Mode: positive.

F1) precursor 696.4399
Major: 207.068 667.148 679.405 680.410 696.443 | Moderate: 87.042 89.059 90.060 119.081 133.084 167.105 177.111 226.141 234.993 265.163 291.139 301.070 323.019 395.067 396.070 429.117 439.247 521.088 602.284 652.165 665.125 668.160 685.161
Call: The ion is C30H66NO16+. A better scan would help confirm this. Elutes at 2.8 min.

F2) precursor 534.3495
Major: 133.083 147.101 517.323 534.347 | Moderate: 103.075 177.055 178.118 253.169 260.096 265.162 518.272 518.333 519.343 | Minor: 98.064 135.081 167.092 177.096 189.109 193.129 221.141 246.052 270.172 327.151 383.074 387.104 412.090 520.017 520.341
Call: Ion formula probably C23H52NO12+. A better scan would help confirm this. Elutes at 2.7 min.
Chance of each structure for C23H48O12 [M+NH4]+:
- COCCOCCOCCOCCOCCOCCOCCOCCOCCOCCOCCO 27%
- OCCOCCOCCOCCCOCCOCCOCCOCCOCCOCCOCCO (in silico) 6%
- something else 67%
Assigned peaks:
- 534.347 = C23H52NO12+ precursor
- 517.323 = C23H49O12+ loss of NH3
- 265.162 = C12H25O6+
- 260.096 = C7H18NO9+
- 177.055 = C10H9O3+
- 167.092 = C6H15O5+
- 147.101 = C7H15O3+
- 135.081 = C9H11O+
- 103.075 = C5H11O2+

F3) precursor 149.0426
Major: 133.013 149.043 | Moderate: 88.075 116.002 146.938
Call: The ion is C4H6N4NaO+. A better scan would help confirm this. Elutes at 2.4 min.

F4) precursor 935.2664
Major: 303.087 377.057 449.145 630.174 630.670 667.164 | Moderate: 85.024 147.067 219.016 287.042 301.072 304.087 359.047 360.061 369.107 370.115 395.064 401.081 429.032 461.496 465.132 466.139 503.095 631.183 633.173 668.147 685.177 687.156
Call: Ion formula probably C39H51O26+. Elutes at 2.8 min.
Assigned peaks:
- 687.156 = C25H35O22+
- 685.177 = C26H37O21+
- 667.164 = C26H35O20+
- 631.183 = C27H35O17+
- 503.095 = C27H19O10+
- 465.132 = C29H21O6+
- 395.064 = C10H19O16+
- 369.107 = C24H17O4+
- 303.087 = C16H15O6+
- 301.072 = C16H13O6+

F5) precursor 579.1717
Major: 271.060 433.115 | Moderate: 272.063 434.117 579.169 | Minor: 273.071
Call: [M+H]+ of C27H30O14; a weak lead is Isorhoifolin, CC1OC(OCC2OC(Oc3cc(O)c4c(=O)cc(-c5ccc(O)cc5)oc4c3)C(O)C(O)C2O)C(O)C(O)C1O or something close to it. Elutes at 2.7 min.
Chance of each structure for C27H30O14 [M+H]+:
- Isorhoifolin, CC1OC(OCC2OC(Oc3cc(O)c4c(=O)cc(-c5ccc(O)cc5)oc4c3)C(O)C(O)C2O)C(O)C(O)C1O 68%
- something else 32%
Assigned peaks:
- 579.169 = C27H31O14+ precursor
- 433.115 = C21H21O10+ loss of C6H10O4
- 271.060 = C15H11O5+

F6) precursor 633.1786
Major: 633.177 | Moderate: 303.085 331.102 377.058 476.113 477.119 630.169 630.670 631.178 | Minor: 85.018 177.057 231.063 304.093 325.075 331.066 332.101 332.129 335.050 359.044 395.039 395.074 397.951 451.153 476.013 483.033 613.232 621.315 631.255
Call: Ion formula probably C28H34NaO15+. Elutes at 2.8 min.
Chance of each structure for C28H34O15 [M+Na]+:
- Hesperidin, COc1ccc(C2CC(=O)c3c(O)cc(OC4OC(COC5OC(C)C(O)C(O)C5O)C(O)C(O)C4O)cc3O2)cc1O 10%
- Neohesperidin, COc1ccc(C2CC(=O)c3c(O)cc(OC4OC(CO)C(O)C(O)C4OC4OC(C)C(O)C(O)C4O)cc3O2)cc1O 4%
- Clematin, COc1cc(C2CC(=O)c3c(O)cc(OC4OC(COC5OC(C)C(O)C(O)C5O)C(O)C(O)C4O)cc3O2)ccc1O 3%
- something else 83%
Assigned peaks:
- 633.177 = C28H34NaO15+ precursor
- 483.033 = C17H16NaO15+ loss of C11H18
- 395.074 = C19H16NaO8+
- 331.066 = C13H15O10+

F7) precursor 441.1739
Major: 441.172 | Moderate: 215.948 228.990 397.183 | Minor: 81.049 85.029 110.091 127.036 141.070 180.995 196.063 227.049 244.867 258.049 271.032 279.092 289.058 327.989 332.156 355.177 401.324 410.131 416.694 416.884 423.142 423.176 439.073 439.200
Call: Ion formula probably C19H30NaO10+. A better scan would help confirm this. Elutes at 2.6 min.

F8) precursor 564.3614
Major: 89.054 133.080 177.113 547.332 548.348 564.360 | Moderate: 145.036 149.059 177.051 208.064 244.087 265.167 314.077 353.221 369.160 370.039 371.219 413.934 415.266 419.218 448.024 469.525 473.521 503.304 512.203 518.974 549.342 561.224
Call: Likely dodecaethylene glycol, OCCOCCOCCOCCOCCOCCOCCOCCOCCOCCOCCOCCO (C24H50O13, [M+NH4]+). A better scan would help confirm this. Elutes at 2.4 min.
Chance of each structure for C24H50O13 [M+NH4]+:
- dodecaethylene glycol, OCCOCCOCCOCCOCCOCCOCCOCCOCCOCCOCCOCCO 78%
- something else 22%
Assigned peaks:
- 564.360 = C24H54NO13+ precursor
- 547.332 = C24H51O13+ loss of NH3
- 503.304 = C22H47O12+ (piece *OCCOCCOCCOCCOCCOCCOCCOCCOCCOCCOCCO)
- 415.266 = C22H39O7+ loss of C2H15NO6
- 149.059 = C9H9O2+

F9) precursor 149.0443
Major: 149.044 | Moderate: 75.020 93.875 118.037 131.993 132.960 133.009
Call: Ion formula probably C4H6N4NaO+. A better scan would help confirm this. Elutes at 2.4 min.

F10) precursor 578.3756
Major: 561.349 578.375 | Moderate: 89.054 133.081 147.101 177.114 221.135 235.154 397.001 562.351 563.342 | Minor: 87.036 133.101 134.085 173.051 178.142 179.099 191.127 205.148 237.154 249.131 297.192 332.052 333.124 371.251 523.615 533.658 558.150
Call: Ion formula probably C25H56NO13+. A better scan would help confirm this. Elutes at 2.8 min.
Assigned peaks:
- 578.375 = C25H56NO13+ precursor
- 561.349 = C25H53O13+ loss of NH3
- 297.192 = C13H29O7+
- 249.131 = C11H21O6+
- 235.154 = C11H23O5+
- 191.127 = C9H19O4+
- 178.142 = C8H20NO3+
- 147.101 = C7H15O3+
- 133.101 = C10H13+

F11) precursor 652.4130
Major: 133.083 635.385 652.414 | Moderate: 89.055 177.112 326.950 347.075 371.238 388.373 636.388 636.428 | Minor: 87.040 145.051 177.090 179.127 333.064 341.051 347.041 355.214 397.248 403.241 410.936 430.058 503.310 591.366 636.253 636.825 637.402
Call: Ion formula probably C28H62NO15+. A better scan would help confirm this. Elutes at 2.7 min.

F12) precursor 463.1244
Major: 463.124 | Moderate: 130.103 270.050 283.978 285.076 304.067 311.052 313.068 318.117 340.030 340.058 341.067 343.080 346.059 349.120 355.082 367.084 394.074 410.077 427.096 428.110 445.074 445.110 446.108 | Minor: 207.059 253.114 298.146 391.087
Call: Ion formula probably C22H23O11+. Elutes at 2.5 min.

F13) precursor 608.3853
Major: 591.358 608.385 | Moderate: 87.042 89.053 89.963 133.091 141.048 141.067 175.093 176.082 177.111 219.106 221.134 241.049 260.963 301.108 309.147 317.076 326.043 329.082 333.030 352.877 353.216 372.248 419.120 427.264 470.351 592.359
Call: Ion formula probably C26H58NO14+. A better scan would help confirm this. Elutes at 2.5 min.

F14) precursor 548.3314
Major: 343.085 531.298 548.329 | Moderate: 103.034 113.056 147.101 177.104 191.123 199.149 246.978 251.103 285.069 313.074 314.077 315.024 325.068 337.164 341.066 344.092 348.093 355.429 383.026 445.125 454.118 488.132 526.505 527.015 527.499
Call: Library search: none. Formula: undetermined. Elutes at 2.7 min.

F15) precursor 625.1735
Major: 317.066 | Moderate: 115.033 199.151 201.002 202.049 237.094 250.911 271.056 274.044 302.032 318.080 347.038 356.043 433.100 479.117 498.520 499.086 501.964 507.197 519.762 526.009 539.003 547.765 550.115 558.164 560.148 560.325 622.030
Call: Ion formula probably C28H33O16+. Likely class: Flavonoids. Elutes at 2.7 min.
Assigned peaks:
- 479.117 = C22H23O12+ loss of C6H10O4
- 433.100 = C17H21O13+ loss of C11H12O3
- 347.038 = C16H11O9+
- 317.066 = C16H13O7+
- 237.094 = C9H17O7+
- 201.002 = C7H5O7+

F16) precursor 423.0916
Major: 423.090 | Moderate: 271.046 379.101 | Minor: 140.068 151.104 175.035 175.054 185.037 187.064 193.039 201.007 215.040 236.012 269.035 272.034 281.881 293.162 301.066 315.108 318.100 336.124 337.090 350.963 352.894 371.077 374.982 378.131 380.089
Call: Ion formula probably C17H20NaO11+. A better scan would help confirm this. Elutes at 2.5 min.
Assigned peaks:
- 423.090 = C17H20NaO11+ precursor
- 379.101 = C16H20NaO9+ loss of CO2
- 315.108 = C14H19O8+ loss of C3HNaO3
- 301.066 = C14H14NaO6+ loss of C3H6O5
- 271.046 = C11H11O8+ loss of C6H9NaO3
- 215.040 = C5H11O9+
- 175.035 = C8H8NaO3+

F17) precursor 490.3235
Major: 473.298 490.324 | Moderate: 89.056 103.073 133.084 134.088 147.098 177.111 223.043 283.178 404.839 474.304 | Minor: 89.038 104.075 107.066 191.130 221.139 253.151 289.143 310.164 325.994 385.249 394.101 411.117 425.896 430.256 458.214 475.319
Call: Tentatively COCCOCCOCCOCCOCCOCCOCCOCCOCCOCCO (C21H44O11, [M+NH4]+). A better scan would help confirm this. Elutes at 2.5 min.
Chance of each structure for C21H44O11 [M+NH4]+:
- COCCOCCOCCOCCOCCOCCOCCOCCOCCOCCO 66%
- something else 34%
Assigned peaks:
- 490.324 = C21H48NO11+ precursor
- 473.298 = C21H45O11+ loss of NH3
- 223.043 = C7H11O8+
- 221.139 = C10H21O5+
- 89.038 = C7H5+

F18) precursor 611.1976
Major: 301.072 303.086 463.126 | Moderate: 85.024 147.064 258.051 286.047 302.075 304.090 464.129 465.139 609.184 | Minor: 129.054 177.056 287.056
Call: [M+H]+ of C28H34O15; probably Hesperidin, COc1ccc(C2CC(=O)c3c(O)cc(OC4OC(COC5OC(C)C(O)C(O)C5O)C(O)C(O)C4O)cc3O2)cc1O or a near isomer. Elutes at 2.8 min.
Chance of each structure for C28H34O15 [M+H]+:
- Hesperidin, COc1ccc(C2CC(=O)c3c(O)cc(OC4OC(COC5OC(C)C(O)C(O)C5O)C(O)C(O)C4O)cc3O2)cc1O 35%
- Neohesperidin, COc1ccc(C2CC(=O)c3c(O)cc(OC4OC(CO)C(O)C(O)C4OC4OC(C)C(O)C(O)C4O)cc3O2)cc1O 4%
- Clematin, COc1cc(C2CC(=O)c3c(O)cc(OC4OC(COC5OC(C)C(O)C(O)C5O)C(O)C(O)C4O)cc3O2)ccc1O 4%
- COc1ccc(C=CC(=O)c2c(O)cc(OC3OC(CO)C(O)C(O)C3OC3OC(C)C(O)C(O)C3O)cc2O)cc1O 4%
- something else 53%
Assigned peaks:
- 465.139 = C22H25O11+ loss of C6H10O4
- 463.126 = C22H23O11+ loss of C6H12O4
- 303.086 = C16H15O6+
- 301.072 = C16H13O6+
- 147.064 = C6H11O4+
- 129.054 = C6H9O3+

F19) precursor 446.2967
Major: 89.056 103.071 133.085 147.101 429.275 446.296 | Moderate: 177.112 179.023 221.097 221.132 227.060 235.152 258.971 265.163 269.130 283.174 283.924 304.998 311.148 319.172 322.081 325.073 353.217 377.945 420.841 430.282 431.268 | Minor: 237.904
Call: Ion formula probably C19H44NO10+. A better scan would help confirm this. Elutes at 2.4 min.

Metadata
Sample origin: Citrus sinensis
Acquired on: maXis 4G
Run details: extract: ethanol (100%); material: leaf
Study: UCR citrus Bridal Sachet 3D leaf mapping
